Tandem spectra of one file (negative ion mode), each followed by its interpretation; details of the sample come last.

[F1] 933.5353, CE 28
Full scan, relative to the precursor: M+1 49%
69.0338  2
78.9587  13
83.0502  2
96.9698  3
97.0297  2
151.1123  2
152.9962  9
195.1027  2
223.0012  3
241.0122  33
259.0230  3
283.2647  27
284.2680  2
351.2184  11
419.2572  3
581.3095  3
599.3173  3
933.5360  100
Likely the lipid PI 38:4;O3 (C47H83O16P, [M-H]-). (p = 0.83). Elutes at 420 s.
Assigned peaks: m/z 69.0338 C4H5O- | m/z 78.9587 O3P- | m/z 83.0502 C5H7O- | m/z 96.9698 H2O4P- | m/z 97.0297 C5H5O2- | m/z 151.1123 C10H15O- | m/z 152.9962 C3H6O5P- | m/z 195.1027 C11H15O3- | m/z 223.0012 C6H8O7P- | m/z 241.0122 C6H10O8P- | m/z 259.0230 C6H12O9P- | m/z 283.2647 C18H35O2- | m/z 351.2184 C20H31O5- | m/z 419.2572 C21H40O6P- | m/z 581.3095 C27H50O11P- | m/z 933.5360 C47H82O16P- precursor

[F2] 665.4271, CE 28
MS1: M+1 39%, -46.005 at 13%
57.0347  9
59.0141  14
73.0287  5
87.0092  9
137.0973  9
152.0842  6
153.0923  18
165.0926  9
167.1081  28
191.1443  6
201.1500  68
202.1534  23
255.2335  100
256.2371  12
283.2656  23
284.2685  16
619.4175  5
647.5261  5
Formula candidates: C37H61O10- (score 0.89, explains 75%). Under C37H61O10-: assigned ions: 283.2656 C18H35O2-, 255.2335 C16H31O2-, 201.1500 C11H21O3-, 191.1443 C13H19O-, 167.1081 C10H15O2-, 165.0926 C10H13O2-, 153.0923 C9H13O2-, 137.0973 C9H13O-, 87.0092 C3H3O3-, 73.0287 C3H5O2-, 59.0141 C2H3O2-, 57.0347 C3H5O-. Elutes at 421 s.

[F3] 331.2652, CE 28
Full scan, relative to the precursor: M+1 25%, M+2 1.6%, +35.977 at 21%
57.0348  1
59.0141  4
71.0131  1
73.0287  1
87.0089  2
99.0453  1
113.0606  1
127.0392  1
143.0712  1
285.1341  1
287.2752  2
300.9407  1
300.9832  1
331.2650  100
A weak lead: FA 22:4, C22H36O2, [M-H]-. A better scan would help confirm this. (p = 0.53). Elutes at 415 s.
Assigned peaks: m/z 57.0348 C3H5O- | m/z 59.0141 C2H3O2- | m/z 71.0131 C3H3O2- | m/z 73.0287 C3H5O2- | m/z 99.0453 C5H7O2- | m/z 113.0606 C6H9O2- | m/z 287.2752 C21H35- loss of CO2 | m/z 331.2650 C22H35O2- precursor

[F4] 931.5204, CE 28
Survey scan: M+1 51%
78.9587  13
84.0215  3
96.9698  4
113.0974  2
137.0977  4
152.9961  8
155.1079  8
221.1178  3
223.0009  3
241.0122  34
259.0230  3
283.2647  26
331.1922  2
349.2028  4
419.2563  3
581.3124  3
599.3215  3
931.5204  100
Ion formula probably C47H80O16P-. (p = 0.80). Elutes at 412 s.
Assigned peaks: m/z 78.9587 O3P- | m/z 96.9698 H2O4P- | m/z 113.0974 C7H13O- | m/z 137.0977 C9H13O- | m/z 152.9961 C3H6O5P- | m/z 155.1079 C9H15O2- | m/z 221.1178 C13H17O3- | m/z 223.0009 C6H8O7P- | m/z 241.0122 C6H10O8P- | m/z 259.0230 C6H12O9P- | m/z 283.2647 C18H35O2- | m/z 331.1922 C20H27O4- | m/z 349.2028 C20H29O5- | m/z 419.2563 C21H40O6P- | m/z 581.3124 C27H50O11P- | m/z 599.3215 C27H52O12P- | m/z 931.5204 C47H80O16P- precursor

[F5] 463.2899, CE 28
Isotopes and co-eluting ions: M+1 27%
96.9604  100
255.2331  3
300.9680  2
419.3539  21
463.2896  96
Ion formula probably C27H43O4S-. (p = 0.50). Elutes at 413 s.
Candidates for C27H44O4S [M-H]-, with the chance of each: cholesta-5,7-dien-3beta-ol 3-sulfate, CC(C)CCCC(C)C1CCC2C3=CC=C4CC(OS(=O)(=O)O)CCC4(C)C3CCC21C 0.30 | Vitamin D3 sulfoconjugate, C=C1CCC(OS(=O)(=O)O)CC1=CC=C1CCCC2(C)C1CCC2C(C)CCCC(C)C 0.07 | none of these 0.63
Assigned peaks: m/z 96.9604 HO4S- | m/z 463.2896 C27H43O4S- precursor

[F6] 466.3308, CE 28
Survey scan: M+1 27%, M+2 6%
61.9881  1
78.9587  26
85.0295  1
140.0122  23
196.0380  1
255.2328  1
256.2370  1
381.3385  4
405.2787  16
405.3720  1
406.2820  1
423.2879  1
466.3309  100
A weak lead: LPE O-18:0, C23H50NO6P, [M-H]-. (p = 0.66). Elutes at 408 s.
Assigned peaks: m/z 78.9587 O3P- | m/z 140.0122 C2H7NO4P- | m/z 405.2787 C21H42O5P- loss of C2H7NO | m/z 466.3309 C23H49NO6P- precursor

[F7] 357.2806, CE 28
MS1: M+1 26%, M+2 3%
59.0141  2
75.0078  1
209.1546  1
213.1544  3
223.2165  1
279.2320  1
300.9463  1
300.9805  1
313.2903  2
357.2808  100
The ion is C24H37O2-. Elutes at 422 s.

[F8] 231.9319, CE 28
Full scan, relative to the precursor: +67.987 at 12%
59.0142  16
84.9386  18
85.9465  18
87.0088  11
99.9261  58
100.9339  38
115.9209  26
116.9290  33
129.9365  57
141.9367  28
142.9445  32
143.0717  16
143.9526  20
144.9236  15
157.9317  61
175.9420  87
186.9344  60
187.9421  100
Reads as inorganic or metal-containing ion. (p = 0.80). Elutes at 421 s.

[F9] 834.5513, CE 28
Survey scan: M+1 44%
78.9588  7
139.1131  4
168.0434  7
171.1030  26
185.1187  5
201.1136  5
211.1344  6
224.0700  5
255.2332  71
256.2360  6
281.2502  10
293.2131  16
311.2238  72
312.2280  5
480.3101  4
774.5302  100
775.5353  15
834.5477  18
Likely the lipid PC 34:2;O2 (C42H80NO10P, [M+HCOO]-). (p = 0.90). Elutes at 423 s.
Assigned peaks: m/z 78.9588 O3P- | m/z 168.0434 C4H11NO4P- | m/z 171.1030 C9H15O3- | m/z 185.1187 C10H17O3- | m/z 201.1136 C10H17O4- | m/z 211.1344 C12H19O3- | m/z 224.0700 C7H15NO5P- | m/z 255.2332 C16H31O2- | m/z 281.2502 C18H33O2- | m/z 293.2131 C18H29O3- | m/z 311.2238 C18H31O4- | m/z 480.3101 C23H47NO7P- | m/z 774.5302 C41H77NO10P- loss of C2H4O2 | m/z 834.5477 C43H81NO12P- precursor

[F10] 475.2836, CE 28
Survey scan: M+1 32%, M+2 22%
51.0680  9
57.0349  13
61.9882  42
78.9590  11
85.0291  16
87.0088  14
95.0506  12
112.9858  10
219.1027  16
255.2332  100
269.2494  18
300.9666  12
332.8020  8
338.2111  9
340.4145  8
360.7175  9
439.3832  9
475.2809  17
Low-mass fragments fit 95.0506 C6H7O-, 87.0088 C3H3O3-, 85.0291 C4H5O2-, 57.0349 C3H5O-. Elutes at 413 s.

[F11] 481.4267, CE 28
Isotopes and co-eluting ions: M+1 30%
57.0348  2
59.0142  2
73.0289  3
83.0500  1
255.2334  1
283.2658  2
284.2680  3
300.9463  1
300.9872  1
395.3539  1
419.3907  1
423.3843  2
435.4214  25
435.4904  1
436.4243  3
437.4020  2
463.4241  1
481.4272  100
The ion is C30H57O4-. A better scan would help confirm this. (p = 0.97). Elutes at 421 s.
Assigned peaks: m/z 57.0348 C3H5O- | m/z 59.0142 C2H3O2- | m/z 73.0289 C3H5O2- | m/z 83.0500 C5H7O- | m/z 283.2658 C18H35O2- | m/z 395.3539 C25H47O3- loss of C5H10O | m/z 423.3843 C27H51O3- loss of C3H6O | m/z 435.4214 C29H55O2- loss of CH2O2 | m/z 437.4020 C28H53O3- loss of C2H4O | m/z 481.4272 C30H57O4- precursor

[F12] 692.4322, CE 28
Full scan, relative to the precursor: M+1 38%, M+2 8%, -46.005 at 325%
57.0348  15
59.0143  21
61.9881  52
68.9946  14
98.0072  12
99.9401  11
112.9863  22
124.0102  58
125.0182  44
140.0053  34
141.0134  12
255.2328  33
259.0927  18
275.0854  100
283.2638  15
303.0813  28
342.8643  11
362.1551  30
Low-mass fragments fit 59.0143 C2H3O2-, 57.0348 C3H5O-. Elutes at 408 s.

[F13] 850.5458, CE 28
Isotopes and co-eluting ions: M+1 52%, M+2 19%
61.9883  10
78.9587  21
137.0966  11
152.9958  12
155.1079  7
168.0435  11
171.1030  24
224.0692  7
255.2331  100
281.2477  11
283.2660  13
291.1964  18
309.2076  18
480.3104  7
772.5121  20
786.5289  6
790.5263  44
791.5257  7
Losses from the precursor: C2H4O2 to 790.5263. Low-mass fragments fit 171.1030 C9H15O3-, 155.1079 C9H15O2-. Elutes at 413 s.

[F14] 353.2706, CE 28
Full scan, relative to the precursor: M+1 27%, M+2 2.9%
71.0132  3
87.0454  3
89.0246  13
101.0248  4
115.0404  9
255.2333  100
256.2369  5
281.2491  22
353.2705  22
Ion formula probably C21H37O4-. (p = 0.67). Elutes at 417 s.
Assigned peaks: m/z 89.0246 C3H5O3- | m/z 101.0248 C4H5O3- | m/z 115.0404 C5H7O3- | m/z 255.2333 C16H31O2- loss of C5H6O2 | m/z 281.2491 C18H33O2- loss of C3H4O2 | m/z 353.2705 C21H37O4- precursor

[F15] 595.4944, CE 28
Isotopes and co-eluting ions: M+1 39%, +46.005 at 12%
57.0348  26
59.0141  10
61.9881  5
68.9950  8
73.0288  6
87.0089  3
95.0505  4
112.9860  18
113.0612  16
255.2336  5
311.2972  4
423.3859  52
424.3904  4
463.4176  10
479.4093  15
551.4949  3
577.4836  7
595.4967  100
C36H67O6-; most likely C36H68O6 as [M-H]-. No structure assigned. (p = 0.85). Elutes at 412 s.
Assigned peaks: m/z 57.0348 C3H5O- | m/z 59.0141 C2H3O2- | m/z 73.0288 C3H5O2- | m/z 87.0089 C3H3O3- | m/z 95.0505 C6H7O- | m/z 113.0612 C6H9O2- | m/z 255.2336 C16H31O2- | m/z 311.2972 C20H39O2- | m/z 423.3859 C27H51O3- | m/z 463.4176 C30H55O3- | m/z 577.4836 C36H65O5- loss of H2O | m/z 595.4967 C36H67O6- precursor

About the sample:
Sample origin: Mus musculus
Acquired on: Thermo Q Exactive HF hybrid Orbitrap
Study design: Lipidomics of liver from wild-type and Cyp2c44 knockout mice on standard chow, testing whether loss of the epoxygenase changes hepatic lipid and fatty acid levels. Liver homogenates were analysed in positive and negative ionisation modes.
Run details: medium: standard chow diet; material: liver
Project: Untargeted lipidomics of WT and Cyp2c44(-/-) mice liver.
